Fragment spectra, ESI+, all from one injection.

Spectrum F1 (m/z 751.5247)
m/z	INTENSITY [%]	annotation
734.5590	34
733.4654	9
692.5068	100
623.4183	12
578.5337	11
568.5043	21
549.4821	17
478.3512	24
476.3152	57	C24H47NO6P+
419.2626	10
417.2334	10
309.2780	8	C20H37O2+
184.0778	9
ID: Likely the lipid PS 32:1 (C38H72NO10P, [M+NH4]+). (p = 0.73). Eluted at 6.0 min.

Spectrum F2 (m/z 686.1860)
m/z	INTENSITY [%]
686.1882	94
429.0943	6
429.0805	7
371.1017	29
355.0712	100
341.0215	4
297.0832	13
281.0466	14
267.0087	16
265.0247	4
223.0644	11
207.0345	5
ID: Reads as siloxane background ion. (p = 0.95). Eluted at 6.1 min.

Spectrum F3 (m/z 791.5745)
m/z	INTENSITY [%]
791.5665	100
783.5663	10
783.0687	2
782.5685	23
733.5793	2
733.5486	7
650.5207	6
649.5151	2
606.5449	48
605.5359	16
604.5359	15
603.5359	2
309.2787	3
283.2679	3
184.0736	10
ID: Tentatively the lipid PC O-38:7 (C46H80NO7P, [M+H]+). The selected precursor is its M+1 isotope peak. (p = 0.59). Eluted at 6.1 min.

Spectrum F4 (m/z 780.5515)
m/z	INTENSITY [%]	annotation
780.5508	100	C42H80NNaO8P+ precursor
721.4770	16	C39H71NaO8P+
597.4857	12
575.5021	3
146.9816	1	C2H5NaO4P+
ID: C42H80NNaO8P+; most likely C42H80NO8P as [M+Na]+. No structure assigned. Class: Glycerophospholipids. A better scan would help confirm this. (p = 0.77). Eluted at 6.2 min.

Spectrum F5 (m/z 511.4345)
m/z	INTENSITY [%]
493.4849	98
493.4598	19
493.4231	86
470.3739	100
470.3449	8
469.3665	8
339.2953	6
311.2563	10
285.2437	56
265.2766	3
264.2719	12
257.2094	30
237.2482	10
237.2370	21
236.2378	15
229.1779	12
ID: Ion formula C31H59O5+; adduct and structure open. Some main peaks are unassigned, so the spectrum may be mixed. Eluted at 6.2 min.

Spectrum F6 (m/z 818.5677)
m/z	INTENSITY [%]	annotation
808.5841	33
806.5930	13
806.5727	77
806.5498	21
801.5760	13
800.6252	52
784.5896	76
784.5568	13
771.5358	19	C46H76O7P+
771.4848	6
765.4966	13
760.6167	6
760.5999	19
760.5848	76
760.5691	78
760.5488	13
759.5775	57
759.5201	19	C44H74NO7P+•
756.4600	25
747.4780	19
633.5707	100
632.5533	67
629.5500	90	C41H73O4+
623.4796	6
309.2652	46
185.0789	16
184.0737	83	C5H15NO4P+
146.9881	17
ID: Tentative composition C47H81NO8P+. (p = 0.59). Eluted at 6.3 min.

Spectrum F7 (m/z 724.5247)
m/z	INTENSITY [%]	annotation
724.5272	100	C41H75NO7P+ precursor
707.4580	1
706.5064	2
668.3672	1
583.5098	16	C39H67O3+
575.5065	1
565.4991	1
462.3027	1
460.2784	2
458.2674	1
390.2773	5
388.2622	17
363.2837	1
337.2749	28	C21H37O3+
335.2572	6	C21H35O3+
309.2782	1
303.2697	1
149.1322	1
ID: Tentatively the lipid PE O-36:5 (C41H74NO7P, [M+H]+). (p = 0.60). Eluted at 6.3 min.

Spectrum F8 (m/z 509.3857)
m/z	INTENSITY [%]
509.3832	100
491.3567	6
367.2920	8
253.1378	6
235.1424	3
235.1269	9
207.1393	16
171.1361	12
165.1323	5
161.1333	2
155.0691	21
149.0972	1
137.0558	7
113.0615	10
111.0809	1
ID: Tentative composition C30H53O6+. A better scan would help confirm this. Eluted at 6.5 min.

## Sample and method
Run type: pooled QC
Method: positive ion mode
Dataset: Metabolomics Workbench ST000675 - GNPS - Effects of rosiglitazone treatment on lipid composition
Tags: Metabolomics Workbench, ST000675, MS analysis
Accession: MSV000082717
